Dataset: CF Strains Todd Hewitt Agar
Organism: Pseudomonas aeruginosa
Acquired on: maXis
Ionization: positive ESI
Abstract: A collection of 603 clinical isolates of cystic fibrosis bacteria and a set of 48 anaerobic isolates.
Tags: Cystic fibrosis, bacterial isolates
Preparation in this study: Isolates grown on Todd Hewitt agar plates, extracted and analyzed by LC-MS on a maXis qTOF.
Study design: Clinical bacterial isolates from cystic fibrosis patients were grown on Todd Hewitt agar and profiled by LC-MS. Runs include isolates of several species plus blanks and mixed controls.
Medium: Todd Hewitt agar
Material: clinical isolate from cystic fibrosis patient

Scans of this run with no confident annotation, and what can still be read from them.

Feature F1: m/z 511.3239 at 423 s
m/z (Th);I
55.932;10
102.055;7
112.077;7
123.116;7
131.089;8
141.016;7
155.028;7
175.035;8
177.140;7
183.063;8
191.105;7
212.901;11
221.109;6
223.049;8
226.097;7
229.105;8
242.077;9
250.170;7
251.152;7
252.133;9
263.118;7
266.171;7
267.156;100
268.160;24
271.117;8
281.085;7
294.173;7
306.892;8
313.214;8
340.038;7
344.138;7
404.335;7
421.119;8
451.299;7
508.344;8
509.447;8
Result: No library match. No formula scored well. By mass alone: 102.055 C4H8NO2+.

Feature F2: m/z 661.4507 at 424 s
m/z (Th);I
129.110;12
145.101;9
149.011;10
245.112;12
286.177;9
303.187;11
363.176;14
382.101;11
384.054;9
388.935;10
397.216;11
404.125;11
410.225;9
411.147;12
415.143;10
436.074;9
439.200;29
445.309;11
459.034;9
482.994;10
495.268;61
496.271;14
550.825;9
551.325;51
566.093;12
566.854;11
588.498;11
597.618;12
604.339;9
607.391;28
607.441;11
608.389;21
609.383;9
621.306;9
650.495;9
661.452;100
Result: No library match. No formula scored well. By mass alone: 145.101 C11H13+.

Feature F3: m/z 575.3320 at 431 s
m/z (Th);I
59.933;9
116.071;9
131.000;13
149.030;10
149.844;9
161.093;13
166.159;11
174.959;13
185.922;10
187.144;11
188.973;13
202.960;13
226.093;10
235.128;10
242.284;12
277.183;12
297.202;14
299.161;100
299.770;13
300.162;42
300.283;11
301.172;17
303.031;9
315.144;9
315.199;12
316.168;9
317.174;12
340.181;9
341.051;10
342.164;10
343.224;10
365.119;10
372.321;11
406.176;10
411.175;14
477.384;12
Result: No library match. No formula scored well. By mass alone: 166.159 C11H20N+, 116.071 C5H10NO2+.
